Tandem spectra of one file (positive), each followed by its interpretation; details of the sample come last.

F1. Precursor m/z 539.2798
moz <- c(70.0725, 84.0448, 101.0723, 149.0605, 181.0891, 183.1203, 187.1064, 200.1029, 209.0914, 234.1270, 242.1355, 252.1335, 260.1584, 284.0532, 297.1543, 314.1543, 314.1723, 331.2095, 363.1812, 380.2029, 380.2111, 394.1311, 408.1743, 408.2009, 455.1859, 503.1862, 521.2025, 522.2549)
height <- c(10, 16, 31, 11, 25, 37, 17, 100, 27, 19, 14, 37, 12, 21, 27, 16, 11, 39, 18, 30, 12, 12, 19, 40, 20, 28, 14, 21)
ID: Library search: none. No confident formula. Neutral losses: NH3 to 522.2549. Small ions: 84.0448 C4H6NO+. Often a marker: 84.0448 (glutamate or glutamine fragment); isomers are possible. RT = 584 s

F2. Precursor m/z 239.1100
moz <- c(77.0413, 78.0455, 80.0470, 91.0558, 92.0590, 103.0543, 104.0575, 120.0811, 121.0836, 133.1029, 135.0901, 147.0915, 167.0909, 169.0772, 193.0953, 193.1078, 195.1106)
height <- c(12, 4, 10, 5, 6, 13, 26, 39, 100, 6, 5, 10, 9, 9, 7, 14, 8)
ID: Ion formula probably C12H16NO4+. What was isolated is the M+1 isotope of that ion. RT = 585 s

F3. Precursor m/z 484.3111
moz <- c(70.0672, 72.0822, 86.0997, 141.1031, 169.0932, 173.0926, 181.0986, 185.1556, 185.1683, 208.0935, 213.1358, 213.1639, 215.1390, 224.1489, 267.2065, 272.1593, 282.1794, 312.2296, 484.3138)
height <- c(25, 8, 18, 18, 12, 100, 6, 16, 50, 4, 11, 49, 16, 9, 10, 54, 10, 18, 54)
label <- c(NA, NA, NA, "C7H13N2O+", NA, "C7H13N2O3+", "C9H13N2O2+", NA, NA, "C6H14N3O5+", "C9H17N4O2+", "C16H21+", "C10H19N2O3+", "C9H22NO5+", "C15H27N2O2+", "C12H22N3O4+", NA, "C16H30N3O3+ (loss of C7H12N2O3)", "C23H42N5O6+ precursor")
ID: Ion C23H42N5O6+, likely [M+H]+ of C23H41N5O6; structure open. Estimated probability 0.90. RT = 587 s.
Structure candidates for C23H41N5O6 [M+H]+, most likely first: 10% CCC(C)C(NC(=O)C(N)C(C)C)C(=O)NC(C(=O)N1CCCC1C(=O)NCC(=O)O)C(C)C (in silico); 3% CC(C)CC(NC(=O)C(N)C(C)C)C(=O)NC(C(=O)N1CCCC1C(=O)NCC(=O)O)C(C)C (in silico); 87% not listed

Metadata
Source given for the study: vinegar
Mass spectrometer: Agilent 5977B,  TripleTOF5600
Sample metadata: material: commercial vinegar
Dataset: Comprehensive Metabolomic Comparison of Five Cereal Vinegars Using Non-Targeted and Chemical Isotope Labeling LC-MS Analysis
